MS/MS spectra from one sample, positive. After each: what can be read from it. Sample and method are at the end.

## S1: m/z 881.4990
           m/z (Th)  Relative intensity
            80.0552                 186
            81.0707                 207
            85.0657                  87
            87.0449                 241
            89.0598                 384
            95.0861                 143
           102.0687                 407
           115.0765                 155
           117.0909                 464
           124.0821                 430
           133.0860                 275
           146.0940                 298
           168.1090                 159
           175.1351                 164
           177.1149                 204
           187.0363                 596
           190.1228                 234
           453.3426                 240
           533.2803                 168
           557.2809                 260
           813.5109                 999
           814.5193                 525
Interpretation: By mass alone: 133.0860 C6H13O3+, 117.0909 C6H13O2+, 95.0861 C7H11+, 89.0598 C4H9O2+, 81.0707 C6H9+. No confident formula. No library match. Eluted at 419 s.

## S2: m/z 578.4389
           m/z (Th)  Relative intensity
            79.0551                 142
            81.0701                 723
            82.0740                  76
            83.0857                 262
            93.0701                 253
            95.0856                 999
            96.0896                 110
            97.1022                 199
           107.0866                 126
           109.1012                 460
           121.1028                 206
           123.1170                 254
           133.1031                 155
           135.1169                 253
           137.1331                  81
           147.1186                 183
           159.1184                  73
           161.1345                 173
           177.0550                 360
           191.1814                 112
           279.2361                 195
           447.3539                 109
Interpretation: By mass alone: 137.1331 C10H17+, 135.1169 C10H15+, 123.1170 C9H15+, 109.1012 C8H13+, 95.0856 C7H11+, 93.0701 C7H9+, 83.0857 C6H11+, 81.0701 C6H9+. No confident formula. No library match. Eluted at 363 s.

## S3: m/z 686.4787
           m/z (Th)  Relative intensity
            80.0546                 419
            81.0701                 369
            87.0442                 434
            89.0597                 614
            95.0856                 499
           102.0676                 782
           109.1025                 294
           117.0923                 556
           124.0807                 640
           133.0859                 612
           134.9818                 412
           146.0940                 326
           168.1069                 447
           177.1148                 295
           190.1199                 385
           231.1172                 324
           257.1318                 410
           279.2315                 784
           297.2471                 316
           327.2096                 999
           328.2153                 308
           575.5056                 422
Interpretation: By mass alone: 133.0859 C6H13O3+, 95.0856 C7H11+, 89.0597 C4H9O2+, 87.0442 C4H7O2+, 81.0701 C6H9+. No confident formula. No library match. Eluted at 394 s.

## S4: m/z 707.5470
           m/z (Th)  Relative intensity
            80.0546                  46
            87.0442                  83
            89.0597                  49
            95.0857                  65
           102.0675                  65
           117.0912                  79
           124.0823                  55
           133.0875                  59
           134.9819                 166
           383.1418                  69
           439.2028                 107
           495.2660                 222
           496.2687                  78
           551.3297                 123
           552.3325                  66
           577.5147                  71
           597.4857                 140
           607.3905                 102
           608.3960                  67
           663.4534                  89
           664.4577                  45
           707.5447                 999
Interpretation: By mass alone: 117.0912 C6H13O2+, 95.0857 C7H11+, 89.0597 C4H9O2+, 87.0442 C4H7O2+. No confident formula. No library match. Eluted at 365 s.

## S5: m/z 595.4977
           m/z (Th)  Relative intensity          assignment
            81.0701                 806             C6H9+
            83.0857                 452            C6H11+
            93.0700                 255             C7H9+
            95.0856                 999            C7H11+
            97.1013                 507            C7H13+
           107.0856                 300            C8H11+
           109.1013                 610            C8H13+
           111.1170                 193            C8H15+
           121.1012                 544            C9H13+
           123.1169                 349            C9H15+
           133.1012                 216           C10H13+
           135.1169                 470           C10H15+
           147.1187                 257
           149.1328                 347           C11H17+
           161.1326                 270           C12H17+
           163.1481                 220           C12H19+
           175.1481                 186           C13H19+
           245.2262                 468           C18H29+
           263.2368                 799          C18H31O+
           279.2314                 361         C18H31O2+
           281.2473                 493         C18H33O2+
           543.4774                 440
Interpretation: Likely the lipid FA 36:3;O4 (C36H66O6, [M+H]+). Eluted at 385 s.

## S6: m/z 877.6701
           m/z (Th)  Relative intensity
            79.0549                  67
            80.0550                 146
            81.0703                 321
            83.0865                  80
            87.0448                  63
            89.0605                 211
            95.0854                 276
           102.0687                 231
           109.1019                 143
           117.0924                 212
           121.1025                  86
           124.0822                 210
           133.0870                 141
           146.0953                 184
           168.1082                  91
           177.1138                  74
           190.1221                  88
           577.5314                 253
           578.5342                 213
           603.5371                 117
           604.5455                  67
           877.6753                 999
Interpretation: By mass alone: 109.1019 C8H13+, 95.0854 C7H11+, 87.0448 C4H7O2+, 81.0703 C6H9+, 79.0549 C6H7+. No confident formula. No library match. Eluted at 376 s.

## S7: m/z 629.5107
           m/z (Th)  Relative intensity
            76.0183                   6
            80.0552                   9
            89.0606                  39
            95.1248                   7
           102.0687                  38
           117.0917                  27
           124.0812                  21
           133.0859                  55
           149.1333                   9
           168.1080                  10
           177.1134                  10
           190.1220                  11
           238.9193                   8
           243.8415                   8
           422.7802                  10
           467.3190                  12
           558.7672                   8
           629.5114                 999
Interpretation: Best ion formula, uncertain: C38H70NaO5+. This ion alone may not settle the call. Eluted at 411 s.

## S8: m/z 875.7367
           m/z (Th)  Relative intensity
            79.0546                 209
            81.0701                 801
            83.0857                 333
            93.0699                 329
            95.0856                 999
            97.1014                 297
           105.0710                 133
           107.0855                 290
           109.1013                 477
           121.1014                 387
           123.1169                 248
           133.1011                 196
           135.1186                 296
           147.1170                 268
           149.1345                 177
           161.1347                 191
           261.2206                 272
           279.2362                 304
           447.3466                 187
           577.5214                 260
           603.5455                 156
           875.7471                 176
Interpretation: By mass alone: 147.1170 C11H15+, 133.1011 C10H13+, 123.1169 C9H15+, 121.1014 C9H13+, 109.1013 C8H13+, 107.0855 C8H11+, 97.1014 C7H13+, 95.0856 C7H11+, 93.0699 C7H9+, 83.0857 C6H11+, 81.0701 C6H9+, 79.0546 C6H7+. No confident formula. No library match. Eluted at 407 s.

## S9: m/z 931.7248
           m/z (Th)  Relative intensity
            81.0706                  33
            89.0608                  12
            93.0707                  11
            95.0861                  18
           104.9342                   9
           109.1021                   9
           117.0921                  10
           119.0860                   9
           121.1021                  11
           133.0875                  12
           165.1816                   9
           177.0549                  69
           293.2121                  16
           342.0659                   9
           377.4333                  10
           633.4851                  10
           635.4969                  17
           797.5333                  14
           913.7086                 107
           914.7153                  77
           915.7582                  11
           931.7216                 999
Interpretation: By mass alone: 119.0860 C9H11+, 95.0861 C7H11+, 93.0707 C7H9+, 81.0706 C6H9+. No confident formula. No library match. Eluted at 371 s.

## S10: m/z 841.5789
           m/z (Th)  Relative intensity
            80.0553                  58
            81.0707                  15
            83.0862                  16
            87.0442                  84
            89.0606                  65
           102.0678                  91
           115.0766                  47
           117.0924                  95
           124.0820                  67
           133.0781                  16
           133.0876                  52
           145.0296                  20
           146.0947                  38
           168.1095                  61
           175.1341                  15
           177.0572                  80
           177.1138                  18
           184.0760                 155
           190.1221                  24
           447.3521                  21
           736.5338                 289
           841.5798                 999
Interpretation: By mass alone: 87.0442 C4H7O2+, 83.0862 C6H11+, 81.0707 C6H9+. No confident formula. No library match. Eluted at 378 s.

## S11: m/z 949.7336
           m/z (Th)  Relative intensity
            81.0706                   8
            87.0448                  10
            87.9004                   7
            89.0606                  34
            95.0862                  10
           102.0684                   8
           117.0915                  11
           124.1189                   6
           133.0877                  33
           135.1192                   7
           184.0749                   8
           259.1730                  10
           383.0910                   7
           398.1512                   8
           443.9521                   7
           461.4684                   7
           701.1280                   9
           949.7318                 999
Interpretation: By mass alone: 117.0915 C6H13O2+, 95.0862 C7H11+, 87.0448 C4H7O2+, 81.0706 C6H9+. No confident formula. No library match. Eluted at 361 s.

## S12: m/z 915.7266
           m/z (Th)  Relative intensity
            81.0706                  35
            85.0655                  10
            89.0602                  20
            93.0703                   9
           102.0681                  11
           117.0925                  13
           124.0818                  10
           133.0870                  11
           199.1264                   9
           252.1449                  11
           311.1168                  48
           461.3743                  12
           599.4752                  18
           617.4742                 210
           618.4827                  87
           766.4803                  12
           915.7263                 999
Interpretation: By mass alone: 89.0602 C4H9O2+, 81.0706 C6H9+. No confident formula. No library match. Eluted at 407 s.

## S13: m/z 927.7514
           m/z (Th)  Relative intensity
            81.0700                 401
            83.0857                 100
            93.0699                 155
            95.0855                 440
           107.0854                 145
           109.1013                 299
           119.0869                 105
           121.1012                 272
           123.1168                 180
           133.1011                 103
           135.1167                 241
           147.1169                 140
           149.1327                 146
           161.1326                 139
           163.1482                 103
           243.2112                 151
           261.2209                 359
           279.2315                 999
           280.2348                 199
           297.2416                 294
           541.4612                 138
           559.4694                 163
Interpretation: Best ion formula, uncertain: C57H100NO8+. Eluted at 362 s.

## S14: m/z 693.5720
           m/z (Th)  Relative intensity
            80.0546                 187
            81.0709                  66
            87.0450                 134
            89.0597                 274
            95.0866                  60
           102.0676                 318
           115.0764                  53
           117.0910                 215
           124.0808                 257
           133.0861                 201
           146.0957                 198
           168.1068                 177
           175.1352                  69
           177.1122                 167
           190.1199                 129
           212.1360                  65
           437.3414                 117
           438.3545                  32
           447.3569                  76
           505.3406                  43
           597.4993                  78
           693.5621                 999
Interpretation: By mass alone: 146.0957 C10H12N+, 133.0861 C6H13O3+, 117.0910 C6H13O2+, 89.0597 C4H9O2+. No confident formula. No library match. Eluted at 383 s.

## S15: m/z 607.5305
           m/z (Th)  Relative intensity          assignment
            81.0700                 999             C6H9+
            83.0856                 539            C6H11+
            93.0698                 306             C7H9+
            95.0855                 934            C7H11+
            97.1011                 655            C7H13+
           107.0857                 224            C8H11+
           109.1012                 645            C8H13+
           111.1168                 234            C8H15+
           121.1010                 424            C9H13+
           123.1169                 279            C9H15+
           133.1011                 229           C10H13+
           135.1169                 473           C10H15+
           147.1170                 227           C11H15+
           149.1326                 397           C11H17+
           263.2403                 241
           327.0768                 367
           383.1396                 499
           439.2027                 391
           447.3544                 195
           495.2662                 765
           496.2673                 325
           551.3270                 280
Interpretation: C38H71O5+; most likely C38H70O5 as [M+H]+. No structure assigned. Eluted at 410 s.

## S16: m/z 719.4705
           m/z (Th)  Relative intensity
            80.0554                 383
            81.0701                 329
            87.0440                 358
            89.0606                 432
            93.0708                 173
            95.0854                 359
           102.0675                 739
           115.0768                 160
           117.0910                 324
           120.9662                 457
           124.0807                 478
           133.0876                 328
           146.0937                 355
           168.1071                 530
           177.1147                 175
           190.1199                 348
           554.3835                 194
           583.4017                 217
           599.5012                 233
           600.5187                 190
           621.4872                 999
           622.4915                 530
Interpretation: By mass alone: 117.0910 C6H13O2+, 95.0854 C7H11+, 87.0440 C4H7O2+, 81.0701 C6H9+. No confident formula. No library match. Eluted at 410 s.

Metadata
Source: Zea mays with Bacillus subtilis
MS platform: Q-Exactive
Preparation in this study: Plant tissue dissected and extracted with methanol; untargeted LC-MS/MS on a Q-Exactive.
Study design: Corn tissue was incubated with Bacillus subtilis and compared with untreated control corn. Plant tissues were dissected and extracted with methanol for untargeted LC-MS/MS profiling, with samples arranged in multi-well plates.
Treatment: Bacillus subtilis inoculation
Material: corn plant tissue
Extract: methanol
Data set: Corn-Bacillus Interaction V
MassIVE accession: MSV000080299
